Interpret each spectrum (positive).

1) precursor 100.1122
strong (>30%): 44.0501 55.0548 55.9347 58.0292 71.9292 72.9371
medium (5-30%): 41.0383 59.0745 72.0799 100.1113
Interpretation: Ion C6H14N+, likely [M+H]+ of C6H13N; structure open.

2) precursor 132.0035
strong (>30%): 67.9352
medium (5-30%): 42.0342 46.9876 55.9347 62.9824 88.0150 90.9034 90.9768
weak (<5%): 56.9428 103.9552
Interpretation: Reads as inorganic or metal-containing ion.

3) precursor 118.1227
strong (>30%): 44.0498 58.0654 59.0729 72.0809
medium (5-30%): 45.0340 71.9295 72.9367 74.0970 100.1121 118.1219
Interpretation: [M+H]+ of C6H15NO, probably N,N-Diethylethanolamine, CCN(CC)CCO.
Possible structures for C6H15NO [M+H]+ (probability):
- N,N-Diethylethanolamine, CCN(CC)CCO, p=0.80
- something else, p=0.20
Assigned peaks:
- 44.0498 C2H6N+ (loss of C4H10O)
- 45.0340 C2H5O+ (loss of C4H11N)
- 58.0654 C3H8N+ (loss of C3H8O)
- 72.0809 C4H10N+ (loss of C2H6O)
- 74.0970 C4H12N+ (loss of C2H4O)
- 100.1121 C6H14N+ (loss of H2O)
- 118.1219 C6H16NO+ (precursor)

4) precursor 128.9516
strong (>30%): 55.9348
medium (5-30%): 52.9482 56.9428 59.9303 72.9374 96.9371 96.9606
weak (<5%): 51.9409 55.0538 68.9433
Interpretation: Reads as inorganic or metal-containing ion.

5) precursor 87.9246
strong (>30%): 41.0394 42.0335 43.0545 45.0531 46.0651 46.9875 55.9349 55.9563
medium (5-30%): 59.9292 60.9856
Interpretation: Precursor loses CO to 59.9292.

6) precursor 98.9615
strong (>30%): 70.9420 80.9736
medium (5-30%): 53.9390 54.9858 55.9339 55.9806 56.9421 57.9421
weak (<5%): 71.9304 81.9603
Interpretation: Reads as inorganic or metal-containing ion.

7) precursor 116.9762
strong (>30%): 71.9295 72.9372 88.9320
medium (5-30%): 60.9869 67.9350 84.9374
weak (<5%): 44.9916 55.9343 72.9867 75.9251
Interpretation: Reads as inorganic or metal-containing ion.

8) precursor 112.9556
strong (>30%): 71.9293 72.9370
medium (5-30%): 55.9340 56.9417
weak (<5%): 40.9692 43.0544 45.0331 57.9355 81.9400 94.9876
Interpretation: Reads as inorganic or metal-containing ion.

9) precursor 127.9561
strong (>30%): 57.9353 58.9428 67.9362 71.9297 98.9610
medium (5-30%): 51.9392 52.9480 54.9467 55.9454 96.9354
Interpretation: Reads as inorganic or metal-containing ion.

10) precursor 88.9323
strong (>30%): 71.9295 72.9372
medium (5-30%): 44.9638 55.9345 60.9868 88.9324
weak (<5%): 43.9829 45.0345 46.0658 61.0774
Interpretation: Reads as inorganic or metal-containing ion.

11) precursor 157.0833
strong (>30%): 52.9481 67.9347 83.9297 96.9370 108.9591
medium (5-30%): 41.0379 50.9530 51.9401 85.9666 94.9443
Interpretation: Reads as inorganic or metal-containing ion.

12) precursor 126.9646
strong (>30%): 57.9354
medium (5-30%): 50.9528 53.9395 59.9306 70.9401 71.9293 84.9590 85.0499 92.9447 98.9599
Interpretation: Reads as inorganic or metal-containing ion.

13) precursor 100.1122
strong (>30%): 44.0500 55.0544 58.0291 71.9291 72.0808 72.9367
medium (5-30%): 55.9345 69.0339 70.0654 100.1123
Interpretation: Ion C6H14N+, likely [M+H]+ of C6H13N; structure open.

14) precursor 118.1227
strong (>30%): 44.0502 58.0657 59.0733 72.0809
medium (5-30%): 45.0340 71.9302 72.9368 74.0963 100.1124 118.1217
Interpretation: [M+H]+ of C6H15NO, probably N,N-Diethylethanolamine, CCN(CC)CCO.
Possible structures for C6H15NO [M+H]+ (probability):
- N,N-Diethylethanolamine, CCN(CC)CCO, p=0.80
- something else, p=0.20
Assigned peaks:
- 44.0502 C2H6N+ (loss of C4H10O)
- 45.0340 C2H5O+ (loss of C4H11N)
- 58.0657 C3H8N+ (loss of C3H8O)
- 72.0809 C4H10N+ (loss of C2H6O)
- 74.0963 C4H12N+ (loss of C2H4O)
- 100.1124 C6H14N+ (loss of H2O)
- 118.1217 C6H16NO+ (precursor)

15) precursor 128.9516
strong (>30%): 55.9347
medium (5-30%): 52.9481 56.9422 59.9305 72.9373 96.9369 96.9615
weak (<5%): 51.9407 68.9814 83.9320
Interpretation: Reads as inorganic or metal-containing ion.

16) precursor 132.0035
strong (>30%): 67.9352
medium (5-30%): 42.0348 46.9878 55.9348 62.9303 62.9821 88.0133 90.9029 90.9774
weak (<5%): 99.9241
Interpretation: Reads as inorganic or metal-containing ion.

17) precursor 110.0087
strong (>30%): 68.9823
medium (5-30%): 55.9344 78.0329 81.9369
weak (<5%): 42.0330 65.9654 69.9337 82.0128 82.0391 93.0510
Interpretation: Reads as inorganic or metal-containing ion.

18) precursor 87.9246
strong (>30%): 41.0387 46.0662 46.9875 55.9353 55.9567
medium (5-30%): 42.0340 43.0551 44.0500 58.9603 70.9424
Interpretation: Unassigned.

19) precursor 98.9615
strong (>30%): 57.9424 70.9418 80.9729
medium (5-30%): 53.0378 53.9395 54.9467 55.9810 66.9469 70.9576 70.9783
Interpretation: Reads as inorganic or metal-containing ion.

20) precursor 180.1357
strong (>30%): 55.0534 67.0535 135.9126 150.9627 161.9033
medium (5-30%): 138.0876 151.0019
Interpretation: Precursor loses C3H6 to 138.0876. By mass alone: 67.0535 C5H7+, 55.0534 C4H7+.

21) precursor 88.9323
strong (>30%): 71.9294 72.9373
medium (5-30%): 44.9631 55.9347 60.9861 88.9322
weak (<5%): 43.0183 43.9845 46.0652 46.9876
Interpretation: Reads as inorganic or metal-containing ion.

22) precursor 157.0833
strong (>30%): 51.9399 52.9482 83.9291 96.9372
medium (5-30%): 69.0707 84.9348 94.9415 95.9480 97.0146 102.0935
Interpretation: Reads as inorganic or metal-containing ion.

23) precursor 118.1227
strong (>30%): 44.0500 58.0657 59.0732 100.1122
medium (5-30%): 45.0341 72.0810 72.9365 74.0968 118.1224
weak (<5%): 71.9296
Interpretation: [M+H]+ of C6H15NO, probably N,N-Diethylethanolamine, CCN(CC)CCO. Class: Organonitrogen compounds.
Possible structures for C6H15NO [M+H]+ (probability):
- N,N-Diethylethanolamine, CCN(CC)CCO, p=0.80
- something else, p=0.20
Assigned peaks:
- 44.0500 C2H6N+ (loss of C4H10O)
- 45.0341 C2H5O+ (loss of C4H11N)
- 58.0657 C3H8N+ (loss of C3H8O)
- 72.0810 C4H10N+ (loss of C2H6O)
- 74.0968 C4H12N+ (loss of C2H4O)
- 100.1122 C6H14N+ (loss of H2O)
- 118.1224 C6H16NO+ (precursor)

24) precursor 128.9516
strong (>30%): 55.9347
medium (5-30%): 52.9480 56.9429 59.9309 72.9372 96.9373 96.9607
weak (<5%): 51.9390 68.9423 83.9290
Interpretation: Reads as inorganic or metal-containing ion.

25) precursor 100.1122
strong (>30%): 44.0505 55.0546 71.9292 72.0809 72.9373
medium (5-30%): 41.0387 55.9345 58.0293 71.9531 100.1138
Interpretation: Ion C6H14N+, likely [M+H]+ of C6H13N; structure open. Some main peaks are unassigned, so the spectrum may be mixed.

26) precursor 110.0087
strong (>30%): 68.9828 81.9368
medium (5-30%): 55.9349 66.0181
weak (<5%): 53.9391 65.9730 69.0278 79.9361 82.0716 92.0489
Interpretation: Reads as inorganic or metal-containing ion.

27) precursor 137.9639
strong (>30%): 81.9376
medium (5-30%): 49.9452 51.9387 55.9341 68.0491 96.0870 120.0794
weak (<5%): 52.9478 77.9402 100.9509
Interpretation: Reads as inorganic or metal-containing ion.

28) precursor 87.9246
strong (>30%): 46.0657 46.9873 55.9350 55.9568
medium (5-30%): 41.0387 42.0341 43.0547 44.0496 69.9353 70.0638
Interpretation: No annotation.

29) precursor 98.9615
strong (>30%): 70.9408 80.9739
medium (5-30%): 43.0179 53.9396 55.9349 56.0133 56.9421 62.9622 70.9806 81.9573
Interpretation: Reads as inorganic or metal-containing ion.

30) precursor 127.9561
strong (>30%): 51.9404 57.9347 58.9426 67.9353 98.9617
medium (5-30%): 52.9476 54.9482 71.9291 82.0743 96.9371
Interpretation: Reads as inorganic or metal-containing ion.

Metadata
Sample origin: Homo sapiens
Mass spectrometer: 6545 Q-TOF LC/MS
Study: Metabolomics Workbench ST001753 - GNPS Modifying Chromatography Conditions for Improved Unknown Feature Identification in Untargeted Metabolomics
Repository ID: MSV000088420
